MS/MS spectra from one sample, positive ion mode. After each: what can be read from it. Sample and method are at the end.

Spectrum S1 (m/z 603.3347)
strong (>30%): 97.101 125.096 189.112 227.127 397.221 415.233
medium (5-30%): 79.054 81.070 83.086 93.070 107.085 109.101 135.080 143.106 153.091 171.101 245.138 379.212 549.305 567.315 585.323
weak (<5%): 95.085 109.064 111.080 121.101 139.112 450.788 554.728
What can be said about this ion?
Tentative composition C30H51O12+. It comes off at 314 s.
Fragment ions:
  567.315 = C30H47O10+ (2 H2O lost)
  549.305 = C30H45O9+ (3 H2O lost)
  415.233 = C21H35O8+ (C9H16O4 lost)
  397.221 = C21H33O7+
  379.212 = C21H31O6+
  245.138 = C12H21O5+
  227.127 = C12H19O4+
  189.112 = C9H17O4+
  171.101 = C9H15O3+
  153.091 = C9H13O2+
  143.106 = C8H15O2+
  135.080 = C9H11O+
  125.096 = C8H13O+
  121.101 = C9H13+
  111.080 = C7H11O+
  109.101 = C8H13+
  107.085 = C8H11+
  97.101 = C7H13+
  93.070 = C7H9+
  83.086 = C6H11+
  81.070 = C6H9+
  79.054 = C6H7+

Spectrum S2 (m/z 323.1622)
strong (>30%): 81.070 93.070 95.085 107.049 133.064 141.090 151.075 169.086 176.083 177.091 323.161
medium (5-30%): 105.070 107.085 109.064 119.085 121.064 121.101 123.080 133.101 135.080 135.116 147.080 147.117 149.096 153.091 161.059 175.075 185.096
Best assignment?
Fragments with one fitting formula: 149.096 C10H13O+, 147.117 C11H15+, 135.116 C10H15+, 133.101 C10H13+, 123.080 C8H11O+, 121.101 C9H13+, 119.085 C9H11+, 109.064 C7H9O+, 107.085 C8H11+, 107.049 C7H7O+, 105.070 C8H9+, 95.085 C7H11+, 93.070 C7H9+, 81.070 C6H9+. Formula candidates: C21H23O3+ 0.39. It comes off at 318 s.

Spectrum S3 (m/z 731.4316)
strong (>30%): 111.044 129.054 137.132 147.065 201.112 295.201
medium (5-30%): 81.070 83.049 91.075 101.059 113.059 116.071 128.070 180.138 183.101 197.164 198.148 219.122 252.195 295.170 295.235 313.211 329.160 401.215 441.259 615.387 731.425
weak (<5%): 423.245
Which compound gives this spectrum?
Tentative composition C36H63N2O13+. Estimated probability 0.51. It comes off at 310 s.
Fragment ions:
  731.425 = C36H63N2O13+ precursor
  441.259 = C22H37N2O7+
  401.215 = C20H33O8+
  329.160 = C16H25O7+
  313.211 = C16H29N2O4+
  295.201 = C16H27N2O3+
  252.195 = C15H26NO2+
  219.122 = C10H19O5+
  201.112 = C10H17O4+
  198.148 = C11H20NO2+
  197.164 = C11H21N2O+
  183.101 = C10H15O3+
  180.138 = C11H18NO+
  147.065 = C6H11O4+
  137.132 = C10H17+
  129.054 = C6H9O3+
  128.070 = C6H10NO2+
  116.071 = C5H10NO2+
  113.059 = C6H9O2+
  111.044 = C6H7O2+
  101.059 = C5H9O2+
  91.075 = C4H11O2+
  83.049 = C5H7O+
  81.070 = C6H9+

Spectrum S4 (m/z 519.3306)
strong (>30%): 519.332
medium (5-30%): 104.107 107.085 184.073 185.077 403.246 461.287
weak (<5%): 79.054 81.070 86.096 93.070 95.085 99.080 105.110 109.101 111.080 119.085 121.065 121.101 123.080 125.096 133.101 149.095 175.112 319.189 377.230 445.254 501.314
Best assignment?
Fragments with one fitting formula: 133.101 C10H13+, 125.096 C8H13O+, 123.080 C8H11O+, 121.101 C9H13+, 121.065 C8H9O+, 119.085 C9H11+, 111.080 C7H11O+, 109.101 C8H13+, 107.085 C8H11+, 104.107 C5H14NO+, 95.085 C7H11+, 93.070 C7H9+, 86.096 C5H12N+, 81.070 C6H9+, 79.054 C6H7+. It comes off at 320 s.

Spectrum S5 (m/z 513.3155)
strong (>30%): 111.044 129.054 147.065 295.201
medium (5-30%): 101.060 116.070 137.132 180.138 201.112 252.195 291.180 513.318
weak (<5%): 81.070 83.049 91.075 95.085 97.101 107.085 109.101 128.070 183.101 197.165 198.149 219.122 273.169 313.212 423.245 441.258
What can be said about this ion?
Formula candidates: C26H45N2O8+ 0.58. If C26H45N2O8+: fragment formulas: 295.201 C16H27N2O3+, 291.180 C14H27O6+, 252.195 C15H26NO2+, 219.122 C10H19O5+, 201.112 C10H17O4+, 197.165 C11H21N2O+, 180.138 C11H18NO+, 147.065 C6H11O4+, 137.132 C10H17+, 129.054 C6H9O3+, 116.070 C5H10NO2+, 111.044 C6H7O2+, 101.060 C5H9O2+, 83.049 C5H7O+. It comes off at 320 s.

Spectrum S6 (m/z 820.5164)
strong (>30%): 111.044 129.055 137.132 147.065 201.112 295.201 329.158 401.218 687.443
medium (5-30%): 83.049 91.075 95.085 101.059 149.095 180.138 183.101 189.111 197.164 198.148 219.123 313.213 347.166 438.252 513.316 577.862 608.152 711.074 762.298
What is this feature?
Fragments with one fitting formula: 137.132 C10H17+, 129.055 C6H9O3+, 111.044 C6H7O2+, 101.059 C5H9O2+, 95.085 C7H11+, 91.075 C4H11O2+, 83.049 C5H7O+. It comes off at 322 s.

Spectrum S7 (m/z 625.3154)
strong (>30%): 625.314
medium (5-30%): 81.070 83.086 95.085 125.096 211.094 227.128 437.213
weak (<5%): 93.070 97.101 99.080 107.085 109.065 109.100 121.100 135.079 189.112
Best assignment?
Fragments with one fitting formula: 125.096 C8H13O+, 121.100 C9H13+, 109.100 C8H13+, 109.065 C7H9O+, 107.085 C8H11+, 99.080 C6H11O+, 97.101 C7H13+, 95.085 C7H11+, 93.070 C7H9+, 83.086 C6H11+, 81.070 C6H9+. It comes off at 314 s.

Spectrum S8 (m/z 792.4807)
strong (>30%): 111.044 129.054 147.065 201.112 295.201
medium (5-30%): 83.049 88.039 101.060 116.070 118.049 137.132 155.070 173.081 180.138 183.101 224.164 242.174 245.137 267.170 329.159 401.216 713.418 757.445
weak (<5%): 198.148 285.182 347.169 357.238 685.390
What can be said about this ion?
Fragments with one fitting formula: 155.070 C8H11O3+, 137.132 C10H17+, 129.054 C6H9O3+, 118.049 C4H8NO3+, 116.070 C5H10NO2+, 111.044 C6H7O2+, 101.060 C5H9O2+, 88.039 C3H6NO2+, 83.049 C5H7O+. It comes off at 315 s.

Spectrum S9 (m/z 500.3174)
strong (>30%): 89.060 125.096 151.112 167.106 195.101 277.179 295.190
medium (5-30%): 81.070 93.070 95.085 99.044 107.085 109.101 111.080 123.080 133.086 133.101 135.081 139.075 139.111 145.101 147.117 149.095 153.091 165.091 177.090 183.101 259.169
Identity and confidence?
Fragments with one fitting formula: 151.112 C10H15O+, 147.117 C11H15+, 145.101 C11H13+, 139.111 C9H15O+, 135.081 C9H11O+, 133.101 C10H13+, 133.086 C6H13O3+, 125.096 C8H13O+, 123.080 C8H11O+, 111.080 C7H11O+, 109.101 C8H13+, 107.085 C8H11+, 99.044 C5H7O2+, 95.085 C7H11+, 93.070 C7H9+, 89.060 C4H9O2+, 81.070 C6H9+. It comes off at 310 s.

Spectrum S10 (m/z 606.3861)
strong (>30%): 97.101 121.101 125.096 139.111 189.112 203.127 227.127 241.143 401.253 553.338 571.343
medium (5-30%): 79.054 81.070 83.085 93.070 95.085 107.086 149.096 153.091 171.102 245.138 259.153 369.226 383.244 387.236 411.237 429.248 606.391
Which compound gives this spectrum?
Tentative composition C30H56NO11+. It comes off at 319 s.
Fragment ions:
  553.338 = C30H49O9+ (2 H2O + NH3 lost)
  429.248 = C22H37O8+ (C8H19NO3 lost)
  401.253 = C21H37O7+
  387.236 = C20H35O7+
  383.244 = C21H35O6+
  369.226 = C20H33O6+
  259.153 = C13H23O5+
  245.138 = C12H21O5+
  241.143 = C13H21O4+
  227.127 = C12H19O4+
  203.127 = C10H19O4+
  189.112 = C9H17O4+
  171.102 = C9H15O3+
  153.091 = C9H13O2+
  149.096 = C10H13O+
  139.111 = C9H15O+
  125.096 = C8H13O+
  121.101 = C9H13+
  107.086 = C8H11+
  97.101 = C7H13+
  95.085 = C7H11+
  93.070 = C7H9+
  83.085 = C6H11+
  81.070 = C6H9+
  79.054 = C6H7+

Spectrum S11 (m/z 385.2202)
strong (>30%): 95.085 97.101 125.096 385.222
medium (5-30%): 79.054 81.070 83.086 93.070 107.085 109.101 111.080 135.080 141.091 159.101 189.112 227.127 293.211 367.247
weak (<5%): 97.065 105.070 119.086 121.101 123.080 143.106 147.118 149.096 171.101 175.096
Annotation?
Fragments with one fitting formula: 159.101 C8H15O3+, 141.091 C8H13O2+, 125.096 C8H13O+, 111.080 C7H11O+, 109.101 C8H13+, 107.085 C8H11+, 97.101 C7H13+, 95.085 C7H11+, 93.070 C7H9+, 83.086 C6H11+, 81.070 C6H9+, 79.054 C6H7+. Formula candidates: C20H33O7+ 0.41. It comes off at 319 s.

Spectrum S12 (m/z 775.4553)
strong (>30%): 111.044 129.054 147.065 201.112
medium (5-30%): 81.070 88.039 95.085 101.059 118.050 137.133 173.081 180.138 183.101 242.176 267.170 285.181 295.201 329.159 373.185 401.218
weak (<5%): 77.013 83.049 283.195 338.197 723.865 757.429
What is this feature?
Fragments with one fitting formula: 137.133 C10H17+, 129.054 C6H9O3+, 118.050 C4H8NO3+, 111.044 C6H7O2+, 101.059 C5H9O2+, 95.085 C7H11+, 88.039 C3H6NO2+, 81.070 C6H9+. It comes off at 312 s.

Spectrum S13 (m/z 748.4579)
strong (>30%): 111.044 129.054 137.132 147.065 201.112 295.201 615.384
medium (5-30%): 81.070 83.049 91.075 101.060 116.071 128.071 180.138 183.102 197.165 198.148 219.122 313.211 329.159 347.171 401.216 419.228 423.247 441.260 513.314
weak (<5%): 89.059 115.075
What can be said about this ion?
Fragments with one fitting formula: 137.132 C10H17+, 129.054 C6H9O3+, 128.071 C6H10NO2+, 116.071 C5H10NO2+, 111.044 C6H7O2+, 101.060 C5H9O2+, 91.075 C4H11O2+, 83.049 C5H7O+, 81.070 C6H9+. It comes off at 309 s.

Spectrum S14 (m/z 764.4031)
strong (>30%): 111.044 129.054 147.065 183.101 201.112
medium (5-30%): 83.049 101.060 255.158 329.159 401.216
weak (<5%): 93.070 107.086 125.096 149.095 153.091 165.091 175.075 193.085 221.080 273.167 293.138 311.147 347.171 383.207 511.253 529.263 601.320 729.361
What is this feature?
C36H62NO16+; most likely C36H58O16 as [M+NH4]+. No structure assigned. Estimated probability 0.83. It comes off at 321 s.
Possible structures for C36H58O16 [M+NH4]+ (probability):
  O=C(O)CCCCC(=O)OCCCCOC(=O)CCCCC(=O)OCCCCOC(=O)CCCCC(=O)OCCCCOC(=O)CCCCC(=O)O (in silico), p=0.16
  not listed, p=0.84
Fragment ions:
  529.263 = C26H41O11+
  401.216 = C20H33O8+
  329.159 = C16H25O7+
  255.158 = C14H23O4+
  201.112 = C10H17O4+
  183.101 = C10H15O3+
  147.065 = C6H11O4+
  129.054 = C6H9O3+
  111.044 = C6H7O2+
  101.060 = C5H9O2+
  83.049 = C5H7O+

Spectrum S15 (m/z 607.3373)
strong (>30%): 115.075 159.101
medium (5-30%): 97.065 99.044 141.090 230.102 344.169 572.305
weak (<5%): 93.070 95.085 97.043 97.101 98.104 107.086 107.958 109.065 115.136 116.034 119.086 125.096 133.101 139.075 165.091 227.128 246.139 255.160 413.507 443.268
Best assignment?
Fragments with one fitting formula: 159.101 C8H15O3+, 115.075 C6H11O2+, 99.044 C5H7O2+, 97.065 C6H9O+. Formula candidates: C35H47N2O7+ 0.18. It comes off at 313 s.

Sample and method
Study organism: Homo sapiens
Mass spectrometer: Q Exactive
Preparation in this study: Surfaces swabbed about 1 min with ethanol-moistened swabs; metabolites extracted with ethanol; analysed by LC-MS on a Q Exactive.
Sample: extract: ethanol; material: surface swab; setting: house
Data set: Homechem LCMS data
MassIVE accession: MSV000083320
